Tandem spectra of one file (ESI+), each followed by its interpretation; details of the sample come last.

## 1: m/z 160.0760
strong (>30%): 117.058 118.065 [C8H8N+ loss of C2H2O] 130.065 [C9H8N+ loss of CH2O]
medium (5-30%): 115.060 119.067 131.071 132.080 [C9H10N+ loss of CO] 160.076 [C10H10NO+ (precursor)]
weak (<5%): 117.002 118.099 128.055
Annotation: Tentative composition C10H10NO+. This spectrum alone may not be enough to confirm it. Elutes at 354 s.

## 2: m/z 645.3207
strong (>30%): 532.239 645.323 [C29H46N6NaO9+ (precursor)]
medium (5-30%): 349.149 389.179 417.176 435.185 [C18H28N4NaO7+] 462.233 [C20H33N5NaO6+] 533.243
weak (<5%): 116.072 183.148 215.137 229.155 [C11H21N2O3+] 230.122 235.066 245.127 252.098 270.144 [C12H20N3O4+] 320.158 [C14H23N3NaO4+] 348.160 [C22H22NO3+] 350.150 365.180 372.154 390.184 418.158 418.182 463.233 531.252 534.244
Annotation: Ion C29H46N6NaO9+, likely [M+Na]+ of C29H46N6O9; structure open. Elutes at 356 s.

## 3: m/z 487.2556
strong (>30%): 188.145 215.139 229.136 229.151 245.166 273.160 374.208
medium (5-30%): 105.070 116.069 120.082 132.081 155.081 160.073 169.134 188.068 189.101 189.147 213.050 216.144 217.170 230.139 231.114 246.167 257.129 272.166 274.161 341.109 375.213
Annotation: Tentative composition C25H35N4O6+. Elutes at 358 s.

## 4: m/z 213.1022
strong (>30%): 167.073 [C12H9N+•] 168.080 [C12H10N+ loss of CH3NO]
medium (5-30%): 141.065 144.082 [C10H10N+ loss of C3H3NO] 154.064 169.082 170.058 170.090 185.106 195.090 196.075 [C13H10NO+ loss of NH3] 198.078 213.103 [C13H13N2O+ (precursor)]
weak (<5%): 130.065 143.071 155.069 158.092 171.091 184.073 197.076
Annotation: Tentative composition C13H13N2O+. This spectrum alone may not be enough to confirm it. Elutes at 361 s.

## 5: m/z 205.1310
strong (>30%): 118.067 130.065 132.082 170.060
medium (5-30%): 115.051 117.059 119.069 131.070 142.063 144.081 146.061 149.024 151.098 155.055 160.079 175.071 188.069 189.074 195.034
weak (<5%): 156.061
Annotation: Low-mass fragments fit 130.065 C9H8N+. Often a marker: 130.065 (indole methylene); isomers are possible. Elutes at 362 s.

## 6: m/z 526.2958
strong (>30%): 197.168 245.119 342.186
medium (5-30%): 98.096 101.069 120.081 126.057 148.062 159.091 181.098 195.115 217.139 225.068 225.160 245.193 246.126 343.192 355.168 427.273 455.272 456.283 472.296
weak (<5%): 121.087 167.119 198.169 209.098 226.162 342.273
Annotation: Low-mass fragments fit 148.062 C6H6N5+, 120.081 C8H10N+, 98.096 C6H12N+. Often a marker: 120.081 (phenylalanine immonium); isomers are possible. Elutes at 368 s.

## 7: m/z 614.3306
strong (>30%): 183.153 261.136 [C15H19NO3+•] 289.135 [C19H17N2O+]
medium (5-30%): 116.069 184.159 194.054 211.147 229.154 [C11H21N2O3+] 262.141 290.140 326.215 [C10H28N7O5+] 386.180
weak (<5%): 197.126 230.166 327.215
Annotation: Tentative composition C30H44N7O7+. Elutes at 370 s.

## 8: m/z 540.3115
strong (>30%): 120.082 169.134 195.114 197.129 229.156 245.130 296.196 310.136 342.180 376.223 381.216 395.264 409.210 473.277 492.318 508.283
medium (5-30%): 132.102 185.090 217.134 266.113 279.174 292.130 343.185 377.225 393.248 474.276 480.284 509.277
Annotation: Low-mass fragments fit 169.134 C9H17N2O+, 132.102 C6H14NO2+. Elutes at 374 s.

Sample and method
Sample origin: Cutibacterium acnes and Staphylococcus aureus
Mass spectrometer: maXis
Method: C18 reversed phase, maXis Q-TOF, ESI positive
Extract: methanol-water (4:1)
Material: culture XAD16 extract
Strain: KPA171202 and JE2
Treatment: coculture
Medium: BHI with XAD16
Setting: anaerobic
Study: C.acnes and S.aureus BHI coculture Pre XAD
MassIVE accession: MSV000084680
